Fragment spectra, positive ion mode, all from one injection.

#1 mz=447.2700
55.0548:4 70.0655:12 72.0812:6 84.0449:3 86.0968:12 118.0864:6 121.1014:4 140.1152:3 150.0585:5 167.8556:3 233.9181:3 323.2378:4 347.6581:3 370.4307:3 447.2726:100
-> Low-mass fragments fit 121.1014 C9H13+, 118.0864 C5H12NO2+, 86.0968 C5H12N+, 84.0449 C4H6NO+, 72.0812 C4H10N+, 70.0655 C4H8N+, 55.0548 C4H7+. Tentative formulas, best first: C21H39N2O8+, score 0.22. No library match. RT 3.9 min.

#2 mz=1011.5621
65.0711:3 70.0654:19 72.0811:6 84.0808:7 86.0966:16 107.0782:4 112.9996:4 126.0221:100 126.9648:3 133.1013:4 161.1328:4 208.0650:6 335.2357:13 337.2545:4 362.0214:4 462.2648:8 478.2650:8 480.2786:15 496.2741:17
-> Low-mass fragments fit 86.0966 C5H12N+, 84.0808 C5H10N+, 72.0811 C4H10N+, 70.0654 C4H8N+. No formula scored well. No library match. RT 3.9 min.

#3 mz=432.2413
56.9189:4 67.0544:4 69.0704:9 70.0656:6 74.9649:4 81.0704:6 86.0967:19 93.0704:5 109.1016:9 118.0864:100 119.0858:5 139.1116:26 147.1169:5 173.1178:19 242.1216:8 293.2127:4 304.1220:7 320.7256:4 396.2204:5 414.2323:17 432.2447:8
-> Best ion formula, uncertain: C21H38NO6S+. This scan alone may not settle the call. (p = 0.71). RT 3.9 min.
Fragment ions: 67.0544: C5H7+; 69.0704: C5H9+; 70.0656: C4H8N+; 81.0704: C6H9+; 86.0967: C5H12N+; 93.0704: C7H9+; 109.1016: C8H13+; 118.0864: C5H12NO2+; 119.0858: C9H11+; 139.1116: C9H15O+; 147.1169: C11H15+; 173.1178: C9H17O3+; 242.1216: C12H20NO2S+; 304.1220: C13H22NO5S+; 396.2204: C21H34NO4S+ (loss of 2 H2O); 414.2323: C21H36NO5S+ (loss of H2O); 432.2447: C21H38NO6S+ (precursor)

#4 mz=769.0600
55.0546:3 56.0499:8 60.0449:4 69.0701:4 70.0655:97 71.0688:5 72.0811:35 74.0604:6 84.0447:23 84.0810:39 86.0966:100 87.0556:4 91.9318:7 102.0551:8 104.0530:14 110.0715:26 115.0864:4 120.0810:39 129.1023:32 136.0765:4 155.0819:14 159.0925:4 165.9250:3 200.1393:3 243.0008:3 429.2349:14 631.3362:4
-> Low-mass fragments fit 155.0819 C7H11N2O2+, 129.1023 C6H13N2O+, 120.0810 C8H10N+, 110.0715 C5H8N3+, 102.0551 C4H8NO2+, 86.0966 C5H12N+, 84.0810 C5H10N+, 84.0447 C4H6NO+, 74.0604 C3H8NO+, 72.0811 C4H10N+, 70.0655 C4H8N+, 56.0499 C3H6N+. No formula scored well. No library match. RT 4.0 min.

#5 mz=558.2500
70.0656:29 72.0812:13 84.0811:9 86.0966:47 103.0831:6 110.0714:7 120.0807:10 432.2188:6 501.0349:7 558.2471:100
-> Tentative formulas, best first: C21H40N3O14+, score 0.55. Assuming C21H40N3O14+: main product ions: 432.2188 C15H34N3O11+, 120.0807 C8H10N+, 110.0714 C5H8N3+, 86.0966 C5H12N+, 84.0811 C5H10N+, 72.0812 C4H10N+, 70.0656 C4H8N+. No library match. RT 4.0 min.

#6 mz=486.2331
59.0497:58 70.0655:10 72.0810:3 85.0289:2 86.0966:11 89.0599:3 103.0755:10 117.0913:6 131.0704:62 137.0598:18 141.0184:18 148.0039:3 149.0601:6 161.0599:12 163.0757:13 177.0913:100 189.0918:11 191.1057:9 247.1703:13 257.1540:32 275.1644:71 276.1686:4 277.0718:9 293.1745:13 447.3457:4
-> C23H36NO10+; most likely C23H32O10 as [M+NH4]+. No structure assigned. This scan alone may not settle the call. (p = 0.90). RT 4.0 min.
Fragment ions: 59.0497: C3H7O+; 103.0755: C5H11O2+; 117.0913: C6H13O2+; 131.0704: C6H11O3+; 137.0598: C8H9O2+; 141.0184: C6H5O4+; 149.0601: C9H9O2+; 161.0599: C10H9O2+; 163.0757: C10H11O2+; 177.0913: C11H13O2+; 189.0918: C12H13O2+; 247.1703: C16H23O2+; 257.1540: C17H21O2+; 275.1644: C17H23O3+; 293.1745: C17H25O4+

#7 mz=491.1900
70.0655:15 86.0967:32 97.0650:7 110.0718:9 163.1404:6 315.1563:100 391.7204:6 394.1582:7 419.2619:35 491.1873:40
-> Low-mass fragments fit 97.0650 C6H9O+, 86.0967 C5H12N+, 70.0655 C4H8N+. No formula scored well. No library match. RT 4.0 min.

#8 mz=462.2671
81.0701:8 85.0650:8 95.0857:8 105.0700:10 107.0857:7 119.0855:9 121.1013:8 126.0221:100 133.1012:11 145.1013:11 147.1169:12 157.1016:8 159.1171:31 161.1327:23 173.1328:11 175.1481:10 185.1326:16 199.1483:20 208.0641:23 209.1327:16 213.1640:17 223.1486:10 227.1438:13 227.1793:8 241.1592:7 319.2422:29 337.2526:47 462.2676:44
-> Best ion formula, uncertain: C26H40NO4S+. (p = 0.64). RT 4.1 min.
Fragment ions: 81.0701: C6H9+; 85.0650: C5H9O+; 95.0857: C7H11+; 105.0700: C8H9+; 107.0857: C8H11+; 119.0855: C9H11+; 121.1013: C9H13+; 126.0221: C2H8NO3S+; 133.1012: C10H13+; 145.1013: C11H13+; 147.1169: C11H15+; 157.1016: C12H13+; 159.1171: C12H15+; 161.1327: C12H17+; 173.1328: C13H17+; 175.1481: C13H19+; 185.1326: C14H17+; 199.1483: C15H19+; 208.0641: C7H14NO4S+; 209.1327: C16H17+; 213.1640: C16H21+; 223.1486: C17H19+; 227.1438: C16H19O+; 227.1793: C17H23+; 241.1592: C17H21O+; 319.2422: C24H31+; 337.2526: C24H33O+; 462.2676: C26H40NO4S+ (precursor)

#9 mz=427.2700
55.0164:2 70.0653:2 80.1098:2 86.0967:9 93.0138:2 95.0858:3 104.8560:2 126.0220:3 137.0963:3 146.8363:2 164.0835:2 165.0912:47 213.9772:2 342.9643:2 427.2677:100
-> Tentative formulas, best first: C24H35N4O3+, score 0.51. Top candidate: [M+H]+ of C24H34N4O3. Assuming C24H35N4O3+: assigned ions: 165.0912 C10H13O2+, 137.0963 C9H13O+, 95.0858 C7H11+, 86.0967 C5H12N+. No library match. RT 4.1 min.

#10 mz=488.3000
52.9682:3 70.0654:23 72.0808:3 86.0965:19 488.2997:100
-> Best ion formula, uncertain: C28H42NO6+. This ion alone may not settle the call. (p = 0.73). RT 4.1 min.
Fragment ions: 70.0654: C4H8N+; 72.0808: C4H10N+; 86.0965: C5H12N+; 488.2997: C28H42NO6+ (precursor)

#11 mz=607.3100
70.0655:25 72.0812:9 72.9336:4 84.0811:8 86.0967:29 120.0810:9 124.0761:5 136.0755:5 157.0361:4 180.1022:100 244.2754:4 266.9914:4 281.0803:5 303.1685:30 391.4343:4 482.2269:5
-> Best ion formula, uncertain: C33H43N4O7+. This scan alone may not settle the call. (p = 0.66). RT 4.1 min.
Fragment ions: 70.0655: C4H8N+; 72.0812: C4H10N+; 84.0811: C5H10N+; 86.0967: C5H12N+; 120.0810: C8H10N+; 124.0761: C7H10NO+; 136.0755: C8H10NO+; 180.1022: C10H14NO2+; 281.0803: C17H13O4+; 482.2269: C26H32N3O6+

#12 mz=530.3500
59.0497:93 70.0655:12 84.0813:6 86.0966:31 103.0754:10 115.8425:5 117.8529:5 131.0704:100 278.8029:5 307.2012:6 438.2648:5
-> Low-mass fragments fit 131.0704 C6H11O3+, 103.0754 C5H11O2+, 86.0966 C5H12N+, 84.0813 C5H10N+, 70.0655 C4H8N+, 59.0497 C3H7O+. No formula scored well. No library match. RT 4.1 min.

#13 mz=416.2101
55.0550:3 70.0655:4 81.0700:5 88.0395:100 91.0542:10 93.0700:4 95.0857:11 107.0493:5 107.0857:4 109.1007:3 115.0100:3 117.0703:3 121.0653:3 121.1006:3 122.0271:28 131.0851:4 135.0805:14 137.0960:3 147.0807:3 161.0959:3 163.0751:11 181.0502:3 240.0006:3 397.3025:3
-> C20H34NO6S+; most likely C20H33NO6S as [M+H]+. No structure assigned. (p = 0.76). RT 4.1 min.
Fragment ions: 81.0700: C6H9+; 88.0395: C3H6NO2+; 91.0542: C7H7+; 93.0700: C7H9+; 95.0857: C7H11+; 107.0493: C7H7O+; 107.0857: C8H11+; 122.0271: C3H8NO2S+; 135.0805: C9H11O+; 163.0751: C10H11O2+

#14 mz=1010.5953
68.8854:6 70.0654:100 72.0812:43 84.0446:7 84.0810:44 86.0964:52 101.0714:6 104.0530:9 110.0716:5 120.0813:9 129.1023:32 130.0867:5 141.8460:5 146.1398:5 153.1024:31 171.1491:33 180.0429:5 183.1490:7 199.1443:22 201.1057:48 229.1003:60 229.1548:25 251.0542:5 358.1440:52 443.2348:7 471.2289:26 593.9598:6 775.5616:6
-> Low-mass fragments fit 153.1024 C8H13N2O+, 130.0867 C6H12NO2+, 129.1023 C6H13N2O+, 120.0813 C8H10N+, 110.0716 C5H8N3+, 101.0714 C4H9N2O+, 86.0964 C5H12N+, 84.0810 C5H10N+, 84.0446 C4H6NO+, 72.0812 C4H10N+, 70.0654 C4H8N+. No formula scored well. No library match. RT 4.1 min.

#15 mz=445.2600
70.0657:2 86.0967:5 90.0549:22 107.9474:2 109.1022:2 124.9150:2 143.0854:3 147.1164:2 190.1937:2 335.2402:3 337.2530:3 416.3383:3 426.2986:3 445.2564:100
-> Low-mass fragments fit 147.1164 C11H15+, 143.0854 C11H11+, 90.0549 C3H8NO2+, 86.0967 C5H12N+, 70.0657 C4H8N+. Tentative formulas, best first: C27H33N4O2+, score 0.17. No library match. RT 4.2 min.

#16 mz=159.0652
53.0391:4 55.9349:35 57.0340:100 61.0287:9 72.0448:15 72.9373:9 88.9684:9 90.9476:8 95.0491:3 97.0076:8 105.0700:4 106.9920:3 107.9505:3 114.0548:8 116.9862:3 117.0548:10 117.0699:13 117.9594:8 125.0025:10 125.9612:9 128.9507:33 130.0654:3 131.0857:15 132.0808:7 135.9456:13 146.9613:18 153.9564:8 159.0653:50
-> C7H11O4+; most likely C7H10O4 as [M+H]+. No structure assigned. RT 4.2 min.

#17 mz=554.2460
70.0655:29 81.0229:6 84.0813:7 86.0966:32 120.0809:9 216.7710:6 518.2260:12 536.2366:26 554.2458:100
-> Precursor loses H2O to 536.2366, 2 H2O to 518.2260. Tentative formulas, best first: C23H40NO14+, score 0.66. Top candidate: [M+H]+ of C23H39NO14. Assuming C23H40NO14+: peaks explained: 536.2366 C23H38NO13+, 518.2260 C23H36NO12+, 120.0809 C8H10N+, 86.0966 C5H12N+, 84.0813 C5H10N+, 70.0655 C4H8N+. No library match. RT 4.2 min.

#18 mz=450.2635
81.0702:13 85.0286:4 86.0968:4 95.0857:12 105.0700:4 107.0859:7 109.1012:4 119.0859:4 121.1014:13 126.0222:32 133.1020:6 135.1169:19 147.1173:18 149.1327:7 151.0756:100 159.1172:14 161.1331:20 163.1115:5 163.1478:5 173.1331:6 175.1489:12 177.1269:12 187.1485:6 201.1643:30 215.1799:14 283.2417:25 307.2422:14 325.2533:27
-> Low-mass fragments fit 173.1331 C13H17+, 161.1331 C12H17+, 159.1172 C12H15+, 149.1327 C11H17+, 147.1173 C11H15+, 135.1169 C10H15+, 133.1020 C10H13+, 121.1014 C9H13+, 107.0859 C8H11+, 95.0857 C7H11+, 81.0702 C6H9+. No formula scored well. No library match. RT 4.2 min.

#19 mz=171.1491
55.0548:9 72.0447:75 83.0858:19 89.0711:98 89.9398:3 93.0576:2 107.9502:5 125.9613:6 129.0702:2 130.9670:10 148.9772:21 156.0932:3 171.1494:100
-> C9H19N2O+; most likely C9H18N2O as [M+H]+. No structure assigned. (p = 0.89). RT 4.2 min.
Fragment ions: 55.0548: C4H7+; 72.0447: C3H6NO+ (loss of C6H13N); 83.0858: C6H11+ (loss of C3H8N2O); 89.0711: C3H9N2O+ (loss of C6H10); 171.1494: C9H19N2O+ (precursor)
Candidates for C9H18N2O [M+H]+, with the chance of each: 3-Cyclohexyl-1,1-dimethylurea, CN(C)C(=O)NC1CCCCC1 (28%); not listed (72%)

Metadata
Organism or sample type: Mus musculus
Instrument: Q Exactive
Sample metadata: extract: methanol-water (1:1); method: reverse phase C18, positive ESI, Q Exactive; material: jejunum
Dataset: ABX 3D Mouse Plates 1-16
